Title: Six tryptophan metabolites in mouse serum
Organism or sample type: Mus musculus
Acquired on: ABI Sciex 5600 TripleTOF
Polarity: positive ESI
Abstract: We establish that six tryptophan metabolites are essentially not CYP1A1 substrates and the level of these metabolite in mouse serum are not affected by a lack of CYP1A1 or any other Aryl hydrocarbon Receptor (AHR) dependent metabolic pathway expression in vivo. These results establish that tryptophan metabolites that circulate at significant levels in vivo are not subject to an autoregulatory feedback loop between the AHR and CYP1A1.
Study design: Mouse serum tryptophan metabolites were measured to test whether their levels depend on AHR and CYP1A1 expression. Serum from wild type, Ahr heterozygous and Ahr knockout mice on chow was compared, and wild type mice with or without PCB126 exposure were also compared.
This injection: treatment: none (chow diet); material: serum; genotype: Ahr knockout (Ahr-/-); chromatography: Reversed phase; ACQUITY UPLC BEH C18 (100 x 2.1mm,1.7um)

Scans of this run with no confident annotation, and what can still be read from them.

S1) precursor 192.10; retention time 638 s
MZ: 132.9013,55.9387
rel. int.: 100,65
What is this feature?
Likely inorganic or metal-containing ion. This scan alone may not settle the call. Confidence 0.78.

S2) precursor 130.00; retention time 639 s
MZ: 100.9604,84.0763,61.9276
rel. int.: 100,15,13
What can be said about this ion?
Likely inorganic or metal-containing ion. This scan alone may not settle the call. Confidence 0.78.

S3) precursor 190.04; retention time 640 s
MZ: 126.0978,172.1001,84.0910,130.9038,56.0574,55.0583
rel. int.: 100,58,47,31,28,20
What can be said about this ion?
Likely inorganic or metal-containing ion. This scan alone may not settle the call. Confidence 0.78.

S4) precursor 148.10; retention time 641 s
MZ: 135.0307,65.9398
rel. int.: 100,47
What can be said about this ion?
Likely inorganic or metal-containing ion. This scan alone may not settle the call. Confidence 0.76.

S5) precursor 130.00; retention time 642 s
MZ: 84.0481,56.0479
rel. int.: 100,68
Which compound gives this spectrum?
Likely inorganic or metal-containing ion. This scan alone may not settle the call. Confidence 0.78.

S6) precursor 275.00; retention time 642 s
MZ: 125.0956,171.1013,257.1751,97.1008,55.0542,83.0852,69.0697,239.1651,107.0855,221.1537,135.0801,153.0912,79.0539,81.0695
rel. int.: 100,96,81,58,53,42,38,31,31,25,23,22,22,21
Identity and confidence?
Fragments with one fitting formula: 69.0697 C5H9+, 55.0542 C4H7+.

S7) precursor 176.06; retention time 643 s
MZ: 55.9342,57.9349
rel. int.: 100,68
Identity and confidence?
Likely inorganic or metal-containing ion. This scan alone may not settle the call. Confidence 0.78.

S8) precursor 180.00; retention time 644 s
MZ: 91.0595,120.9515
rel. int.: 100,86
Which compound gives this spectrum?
Likely inorganic or metal-containing ion. This scan alone may not settle the call. Confidence 0.78.

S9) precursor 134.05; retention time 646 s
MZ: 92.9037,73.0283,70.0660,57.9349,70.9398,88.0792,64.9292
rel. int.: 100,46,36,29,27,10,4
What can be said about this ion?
Likely inorganic or metal-containing ion. This scan alone may not settle the call. Confidence 0.78.

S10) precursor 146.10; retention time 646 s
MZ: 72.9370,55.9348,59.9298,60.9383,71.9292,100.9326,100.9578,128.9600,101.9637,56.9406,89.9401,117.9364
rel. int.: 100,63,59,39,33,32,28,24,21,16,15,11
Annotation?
Likely inorganic or metal-containing ion. Confidence 0.80.

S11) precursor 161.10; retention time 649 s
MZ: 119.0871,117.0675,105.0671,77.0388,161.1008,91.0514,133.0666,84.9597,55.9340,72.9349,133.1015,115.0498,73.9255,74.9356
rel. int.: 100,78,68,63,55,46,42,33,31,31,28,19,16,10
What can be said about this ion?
Likely inorganic or metal-containing ion. This scan alone may not settle the call. Confidence 0.78.

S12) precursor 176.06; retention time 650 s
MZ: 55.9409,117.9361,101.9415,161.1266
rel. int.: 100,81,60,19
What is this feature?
Likely inorganic or metal-containing ion. This scan alone may not settle the call. Confidence 0.78.

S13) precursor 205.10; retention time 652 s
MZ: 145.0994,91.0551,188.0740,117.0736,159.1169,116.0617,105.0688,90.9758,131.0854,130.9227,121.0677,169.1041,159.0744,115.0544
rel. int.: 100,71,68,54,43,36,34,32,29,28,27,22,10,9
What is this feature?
Likely inorganic or metal-containing ion. This scan alone may not settle the call. Confidence 0.78.

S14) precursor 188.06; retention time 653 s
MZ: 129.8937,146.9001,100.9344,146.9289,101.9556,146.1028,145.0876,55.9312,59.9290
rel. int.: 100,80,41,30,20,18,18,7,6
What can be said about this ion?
Likely inorganic or metal-containing ion. This scan alone may not settle the call. Confidence 0.78.

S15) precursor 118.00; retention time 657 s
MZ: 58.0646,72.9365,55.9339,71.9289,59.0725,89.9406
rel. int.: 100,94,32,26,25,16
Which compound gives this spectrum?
Likely inorganic or metal-containing ion. Confidence 0.80.

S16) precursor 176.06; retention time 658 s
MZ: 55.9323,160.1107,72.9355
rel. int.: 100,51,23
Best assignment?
Likely inorganic or metal-containing ion. This scan alone may not settle the call. Confidence 0.78.

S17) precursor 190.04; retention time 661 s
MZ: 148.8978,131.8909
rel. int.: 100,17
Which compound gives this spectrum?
Likely inorganic or metal-containing ion. This scan alone may not settle the call. Confidence 0.78.

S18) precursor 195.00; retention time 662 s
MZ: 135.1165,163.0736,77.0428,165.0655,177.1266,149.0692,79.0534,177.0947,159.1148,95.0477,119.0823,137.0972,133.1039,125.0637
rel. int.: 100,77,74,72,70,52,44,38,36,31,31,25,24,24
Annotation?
Not annotated.

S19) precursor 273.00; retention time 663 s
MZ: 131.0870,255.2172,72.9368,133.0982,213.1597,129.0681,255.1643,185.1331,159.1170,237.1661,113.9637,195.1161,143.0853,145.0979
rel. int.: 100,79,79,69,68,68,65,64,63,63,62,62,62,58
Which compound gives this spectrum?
Unknown.

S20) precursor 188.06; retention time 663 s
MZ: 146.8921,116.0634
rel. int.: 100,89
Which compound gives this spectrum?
Likely inorganic or metal-containing ion. This scan alone may not settle the call. Confidence 0.78.

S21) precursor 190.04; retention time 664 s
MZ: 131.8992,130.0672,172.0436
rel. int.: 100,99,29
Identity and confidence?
Likely inorganic or metal-containing ion. This scan alone may not settle the call. Confidence 0.78.

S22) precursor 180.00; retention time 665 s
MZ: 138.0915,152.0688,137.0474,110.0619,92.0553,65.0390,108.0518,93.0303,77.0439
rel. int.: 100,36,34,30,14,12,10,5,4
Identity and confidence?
Likely inorganic or metal-containing ion. This scan alone may not settle the call. Confidence 0.78.

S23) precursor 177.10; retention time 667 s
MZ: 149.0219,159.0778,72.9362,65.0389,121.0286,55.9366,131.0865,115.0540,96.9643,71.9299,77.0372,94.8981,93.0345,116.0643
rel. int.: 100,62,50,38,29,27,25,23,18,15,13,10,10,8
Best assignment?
Fragments with one fitting formula: 115.0540 C9H7+, 65.0389 C5H5+.

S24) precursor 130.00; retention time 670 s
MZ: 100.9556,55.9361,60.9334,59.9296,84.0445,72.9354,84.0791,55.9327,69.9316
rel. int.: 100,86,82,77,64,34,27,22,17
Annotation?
Likely inorganic or metal-containing ion. Confidence 0.80.

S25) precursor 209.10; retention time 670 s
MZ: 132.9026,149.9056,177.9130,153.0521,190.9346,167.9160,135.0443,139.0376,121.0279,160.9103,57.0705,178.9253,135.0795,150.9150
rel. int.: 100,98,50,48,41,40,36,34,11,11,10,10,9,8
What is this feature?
Likely inorganic or metal-containing ion. This scan alone may not settle the call. Confidence 0.78.

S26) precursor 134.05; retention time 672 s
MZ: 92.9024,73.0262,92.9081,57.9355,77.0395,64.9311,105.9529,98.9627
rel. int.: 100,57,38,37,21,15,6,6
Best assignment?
Likely inorganic or metal-containing ion. This scan alone may not settle the call. Confidence 0.78.

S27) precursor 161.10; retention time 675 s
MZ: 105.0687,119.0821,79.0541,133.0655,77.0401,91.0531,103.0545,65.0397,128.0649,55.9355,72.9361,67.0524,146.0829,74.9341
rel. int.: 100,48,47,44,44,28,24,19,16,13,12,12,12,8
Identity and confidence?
Likely inorganic or metal-containing ion. This scan alone may not settle the call. Confidence 0.78.

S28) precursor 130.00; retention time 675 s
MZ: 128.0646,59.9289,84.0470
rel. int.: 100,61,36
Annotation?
Likely inorganic or metal-containing ion. This scan alone may not settle the call. Confidence 0.78.

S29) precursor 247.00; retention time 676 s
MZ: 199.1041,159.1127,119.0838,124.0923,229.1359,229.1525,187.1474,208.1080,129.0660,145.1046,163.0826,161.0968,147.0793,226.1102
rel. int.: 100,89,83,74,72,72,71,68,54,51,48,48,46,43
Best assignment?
Unknown.
